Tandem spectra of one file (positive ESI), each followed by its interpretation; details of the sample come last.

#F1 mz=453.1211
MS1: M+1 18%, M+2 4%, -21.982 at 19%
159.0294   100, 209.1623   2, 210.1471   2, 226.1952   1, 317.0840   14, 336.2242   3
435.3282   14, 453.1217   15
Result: Tentative formulas, best first: C22H21N4O5S+, score 0.25. Eluted at 5.4 min.

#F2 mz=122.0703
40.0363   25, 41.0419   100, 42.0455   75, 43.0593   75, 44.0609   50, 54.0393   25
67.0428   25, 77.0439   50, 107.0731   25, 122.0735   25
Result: Not annotated. Eluted at 5.5 min.

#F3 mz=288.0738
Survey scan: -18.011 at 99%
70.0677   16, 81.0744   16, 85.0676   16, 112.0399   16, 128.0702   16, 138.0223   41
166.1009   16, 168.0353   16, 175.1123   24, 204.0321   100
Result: C8H18NO8S+; most likely C8H17NO8S as [M+H]+. No structure assigned. Class: Organic sulfonic acids and derivatives. A better scan would help confirm this. Estimated probability 0.92. Eluted at 5.5 min.
Structure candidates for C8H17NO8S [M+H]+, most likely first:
  O=C(CNCCS(=O)(=O)O)C(O)C(O)C(O)CO (0.43)
  other (0.57)
Peaks:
  m/z 112.0399 C5H6NO2+
  m/z 128.0702 C6H10NO2+
  m/z 138.0223 C3H8NO3S+
  m/z 168.0353 C4H10NO4S+
  m/z 204.0321 C7H10NO4S+ (loss of CH8O4)

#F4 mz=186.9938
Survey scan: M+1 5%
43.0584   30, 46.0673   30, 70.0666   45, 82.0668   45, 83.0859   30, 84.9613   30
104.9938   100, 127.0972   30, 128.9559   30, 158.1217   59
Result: Unknown. Eluted at 5.5 min.

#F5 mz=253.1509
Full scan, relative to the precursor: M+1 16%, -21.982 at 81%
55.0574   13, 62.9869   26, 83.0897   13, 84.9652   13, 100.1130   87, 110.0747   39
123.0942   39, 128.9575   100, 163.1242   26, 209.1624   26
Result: Neutral losses: CO2 to 209.1624. Fragments with one fitting formula: 123.0942 C7H11N2+, 100.1130 C6H14N+. Eluted at 5.5 min.

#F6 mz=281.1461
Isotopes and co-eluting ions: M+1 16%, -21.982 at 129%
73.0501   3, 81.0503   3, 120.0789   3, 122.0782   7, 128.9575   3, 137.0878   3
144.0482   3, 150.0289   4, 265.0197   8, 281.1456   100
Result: Unknown. Eluted at 5.5 min.

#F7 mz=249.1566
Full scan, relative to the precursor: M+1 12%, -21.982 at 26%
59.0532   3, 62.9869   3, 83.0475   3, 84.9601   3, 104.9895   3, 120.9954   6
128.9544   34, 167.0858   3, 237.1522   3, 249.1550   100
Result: Not annotated. Eluted at 5.5 min.

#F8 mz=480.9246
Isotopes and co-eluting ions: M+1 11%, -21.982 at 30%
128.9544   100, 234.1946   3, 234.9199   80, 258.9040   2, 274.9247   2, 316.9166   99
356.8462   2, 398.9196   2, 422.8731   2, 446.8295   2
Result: Reads as inorganic or metal-containing ion. Estimated probability 0.80. Eluted at 5.5 min.

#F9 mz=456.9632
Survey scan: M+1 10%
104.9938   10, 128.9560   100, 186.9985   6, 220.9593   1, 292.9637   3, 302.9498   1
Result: Reads as inorganic or metal-containing ion. Estimated probability 0.80. Eluted at 5.5 min.

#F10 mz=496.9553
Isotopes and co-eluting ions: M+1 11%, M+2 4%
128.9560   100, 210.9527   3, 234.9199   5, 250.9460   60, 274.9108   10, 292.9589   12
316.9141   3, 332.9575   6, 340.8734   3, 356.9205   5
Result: Reads as inorganic or metal-containing ion. Estimated probability 0.80. Eluted at 5.5 min.

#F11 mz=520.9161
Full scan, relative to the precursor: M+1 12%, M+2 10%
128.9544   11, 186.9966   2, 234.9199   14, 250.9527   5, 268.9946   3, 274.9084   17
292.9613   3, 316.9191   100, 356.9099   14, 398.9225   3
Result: Reads as inorganic or metal-containing ion. Estimated probability 0.80. Eluted at 5.5 min.

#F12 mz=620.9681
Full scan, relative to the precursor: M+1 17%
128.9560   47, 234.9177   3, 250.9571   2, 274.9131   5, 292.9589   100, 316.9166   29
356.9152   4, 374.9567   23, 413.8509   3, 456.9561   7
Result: Reads as inorganic or metal-containing ion. Estimated probability 0.80. Eluted at 5.5 min.

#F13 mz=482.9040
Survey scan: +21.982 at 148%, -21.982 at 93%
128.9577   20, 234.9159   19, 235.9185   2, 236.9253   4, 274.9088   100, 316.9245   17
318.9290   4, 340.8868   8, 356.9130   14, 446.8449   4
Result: Reads as inorganic or metal-containing ion. Estimated probability 0.80. Eluted at 5.5 min.

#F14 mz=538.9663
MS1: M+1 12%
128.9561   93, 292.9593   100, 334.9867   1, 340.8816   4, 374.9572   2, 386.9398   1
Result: Reads as inorganic or metal-containing ion. Estimated probability 0.80. Eluted at 5.5 min.

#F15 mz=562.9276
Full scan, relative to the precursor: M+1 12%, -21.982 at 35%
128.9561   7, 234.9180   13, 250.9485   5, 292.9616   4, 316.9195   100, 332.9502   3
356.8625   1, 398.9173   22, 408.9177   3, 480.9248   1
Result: Reads as inorganic or metal-containing ion. Estimated probability 0.80. Eluted at 5.5 min.

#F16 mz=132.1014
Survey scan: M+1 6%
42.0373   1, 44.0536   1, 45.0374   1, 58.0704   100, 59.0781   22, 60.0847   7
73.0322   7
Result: Best ion formula, uncertain: C6H14NO2+. A better scan would help confirm this. Some main peaks are unassigned, so the spectrum may be mixed. Eluted at 5.5 min.

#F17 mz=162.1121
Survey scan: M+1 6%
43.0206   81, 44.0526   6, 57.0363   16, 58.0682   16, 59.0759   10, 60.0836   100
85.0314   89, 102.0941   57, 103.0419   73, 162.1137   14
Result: Best ion formula, uncertain: C7H16NO3+. Another ion of the same compound would help confirm this. Some main peaks are unassigned, so the spectrum may be mixed. Eluted at 5.5 min.

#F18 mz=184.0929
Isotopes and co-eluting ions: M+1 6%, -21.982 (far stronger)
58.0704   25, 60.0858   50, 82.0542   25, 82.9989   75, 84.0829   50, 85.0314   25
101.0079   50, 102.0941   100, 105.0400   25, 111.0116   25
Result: Fragments with one fitting formula: 84.0829 C5H10N+. Eluted at 5.5 min.

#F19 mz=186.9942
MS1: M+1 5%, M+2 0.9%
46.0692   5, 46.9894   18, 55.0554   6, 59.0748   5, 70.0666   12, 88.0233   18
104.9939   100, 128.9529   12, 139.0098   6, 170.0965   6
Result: Not annotated. Eluted at 5.5 min.

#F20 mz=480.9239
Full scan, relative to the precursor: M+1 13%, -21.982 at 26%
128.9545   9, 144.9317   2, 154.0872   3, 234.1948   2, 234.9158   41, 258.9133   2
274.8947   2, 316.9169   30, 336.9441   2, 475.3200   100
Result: Reads as inorganic or metal-containing ion. Estimated probability 0.80. Eluted at 5.6 min.

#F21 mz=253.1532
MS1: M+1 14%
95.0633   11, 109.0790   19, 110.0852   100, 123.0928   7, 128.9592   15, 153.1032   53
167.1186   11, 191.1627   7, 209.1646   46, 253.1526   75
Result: Neutral losses: CO2 to 209.1646. Tentative formulas, best first: C13H21N2O3+, score 0.87. Top candidate: [M+H]+ of C13H20N2O3. Assuming C13H21N2O3+: peaks explained: 209.1646 C12H21N2O+, 167.1186 C9H15N2O+, 153.1032 C8H13N2O+, 123.0928 C7H11N2+. Eluted at 5.6 min.

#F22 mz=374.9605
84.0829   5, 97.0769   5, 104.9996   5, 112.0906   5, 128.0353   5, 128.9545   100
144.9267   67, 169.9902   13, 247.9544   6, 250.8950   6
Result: Fragments with one fitting formula: 128.0353 C5H6NO3+, 97.0769 C5H9N2+, 84.0829 C5H10N+. Eluted at 5.6 min.

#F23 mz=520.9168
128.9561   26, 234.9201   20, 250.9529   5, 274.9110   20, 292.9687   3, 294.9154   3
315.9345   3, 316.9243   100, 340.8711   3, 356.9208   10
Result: Reads as inorganic or metal-containing ion. A better scan would help confirm this. Estimated probability 0.78. Eluted at 5.6 min.

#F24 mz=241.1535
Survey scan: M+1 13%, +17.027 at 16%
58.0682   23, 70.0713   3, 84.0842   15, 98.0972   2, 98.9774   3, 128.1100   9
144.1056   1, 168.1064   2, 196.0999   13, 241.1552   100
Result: Ion formula C12H21N2O3+; adduct and structure open. Another ion of the same compound would help confirm this. Eluted at 5.6 min.

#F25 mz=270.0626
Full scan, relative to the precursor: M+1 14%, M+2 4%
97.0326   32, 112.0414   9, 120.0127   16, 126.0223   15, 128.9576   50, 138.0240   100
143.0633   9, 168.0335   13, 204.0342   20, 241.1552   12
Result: Best ion formula, uncertain: C8H16NO7S+. Another ion of the same compound would help confirm this. Estimated probability 0.79. Eluted at 5.6 min.
Peaks:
  m/z 112.0414 C5H6NO2+
  m/z 120.0127 C3H6NO2S+
  m/z 126.0223 C2H8NO3S+
  m/z 138.0240 C3H8NO3S+
  m/z 168.0335 C4H10NO4S+
  m/z 204.0342 C7H10NO4S+ (loss of CH6O3)

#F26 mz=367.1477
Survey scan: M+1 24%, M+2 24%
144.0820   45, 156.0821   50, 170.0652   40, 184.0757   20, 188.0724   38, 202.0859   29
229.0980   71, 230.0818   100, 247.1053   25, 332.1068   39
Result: Likely 1-beta-D-Glucopyranosyl-L-tryptophan, NC(Cc1cn(C2OC(CO)C(O)C(O)C2O)c2ccccc12)C(=O)O or a close isomer (C17H22N2O7, [M+H]+). Estimated probability 0.73. Eluted at 5.6 min.
Structure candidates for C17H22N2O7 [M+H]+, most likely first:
  Tryptophan 2-C-mannoside, NC(Cc1c(C2OC(CO)C(O)C(O)C2O)[nH]c2ccccc12)C(=O)O (0.30)
  O=C(O)C1Cc2c([nH]c3ccccc23)C(C(O)C(O)C(O)C(O)CO)N1 (0.12)
  1-beta-D-Glucopyranosyl-L-tryptophan, NC(Cc1cn(C2OC(CO)C(O)C(O)C2O)c2ccccc12)C(=O)O (0.10)
  other (0.48)
Peaks:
  m/z 144.0820 C10H10N+
  m/z 156.0821 C11H10N+
  m/z 184.0757 C12H10NO+
  m/z 188.0724 C11H10NO2+
  m/z 229.0980 C13H13N2O2+
  m/z 230.0818 C13H12NO3+

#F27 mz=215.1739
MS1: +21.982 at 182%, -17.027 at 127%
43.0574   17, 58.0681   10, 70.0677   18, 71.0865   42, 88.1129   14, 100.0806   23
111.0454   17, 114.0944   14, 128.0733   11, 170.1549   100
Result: [M+H]+ of C11H22N2O2; a weak lead is N'-pentylhexanediamide, CCCCCNC(=O)CCCCC(N)=O or something close to it. Class: Fatty Acyls. Estimated probability 0.52. Eluted at 5.6 min.
Structure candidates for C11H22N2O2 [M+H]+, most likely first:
  N'-pentylhexanediamide, CCCCCNC(=O)CCCCC(N)=O (0.43)
  other (0.57)
Peaks:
  m/z 71.0865 C5H11+
  m/z 88.1129 C5H14N+
  m/z 111.0454 C6H7O2+
  m/z 170.1549 C10H20NO+ (loss of CH3NO)

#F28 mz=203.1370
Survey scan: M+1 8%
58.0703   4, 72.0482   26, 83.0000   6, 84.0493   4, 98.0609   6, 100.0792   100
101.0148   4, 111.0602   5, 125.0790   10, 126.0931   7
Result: Best ion formula, uncertain: C9H19N2O3+. This spectrum alone may not be enough to confirm it. Some main peaks are unassigned, so the spectrum may be mixed. Eluted at 5.6 min.

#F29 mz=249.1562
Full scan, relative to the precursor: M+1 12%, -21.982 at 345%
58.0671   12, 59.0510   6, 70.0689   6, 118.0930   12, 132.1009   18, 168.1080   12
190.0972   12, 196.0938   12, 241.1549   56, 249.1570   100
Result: Ion formula C12H22N2NaO2+; adduct and structure open. Another ion of the same compound would help confirm this. Eluted at 5.6 min.

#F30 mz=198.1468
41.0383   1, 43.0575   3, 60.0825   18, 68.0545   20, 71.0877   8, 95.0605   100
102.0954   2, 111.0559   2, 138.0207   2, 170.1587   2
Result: Best ion formula, uncertain: C11H20NO2+. Another ion of the same compound would help confirm this. Some main peaks are unassigned, so the spectrum may be mixed. Eluted at 5.6 min.

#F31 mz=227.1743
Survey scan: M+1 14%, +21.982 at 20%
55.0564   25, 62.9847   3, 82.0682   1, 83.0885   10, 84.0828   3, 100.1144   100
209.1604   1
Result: Best ion formula, uncertain: C12H23N2O2+. This spectrum alone may not be enough to confirm it. Estimated probability 0.52. Eluted at 5.6 min.
Peaks:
  m/z 100.1144 C6H14N+

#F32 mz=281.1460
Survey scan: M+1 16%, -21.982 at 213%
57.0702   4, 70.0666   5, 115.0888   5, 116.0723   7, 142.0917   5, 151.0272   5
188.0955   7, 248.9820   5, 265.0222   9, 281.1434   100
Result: Fragments with one fitting formula: 116.0723 C5H10NO2+, 115.0888 C5H11N2O+, 70.0666 C4H8N+, 57.0702 C4H9+. Eluted at 5.6 min.

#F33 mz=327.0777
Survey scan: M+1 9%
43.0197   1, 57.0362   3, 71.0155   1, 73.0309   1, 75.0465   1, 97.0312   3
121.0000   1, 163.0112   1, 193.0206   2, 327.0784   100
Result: Fragments with one fitting formula: 43.0197 C2H3O+. Eluted at 5.6 min.

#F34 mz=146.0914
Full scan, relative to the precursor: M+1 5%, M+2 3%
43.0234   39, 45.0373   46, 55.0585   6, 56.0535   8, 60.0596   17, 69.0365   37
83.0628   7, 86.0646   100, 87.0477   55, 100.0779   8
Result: Tentatively 4-guanidinobutanoic acid, NC(N)=NCCCC(=O)O (C5H11N3O2, [M+H]+). Some main peaks are unassigned, so the spectrum may be mixed. Eluted at 5.6 min.

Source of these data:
Organism: Haliotis discus hannai
Acquired on: ABI Sciex 5600 TripleTOF
Method: positive ion mode, HILIC
Material: hepatopancreas
Treatment: 31 °C acute heat for 3 hours
Acclimation: 30 °C for 62 days
Sample: chromatography: HILIC; Acquity UPLC BEH Amide (100 x 2.1mm, 1.7µm); heat exposure: group H exposure to 31°C for 3hours
Dataset: Metabolomics Adaptation of Juvenile Pacific Abalone Haliotis discus hannai to Heat Stress
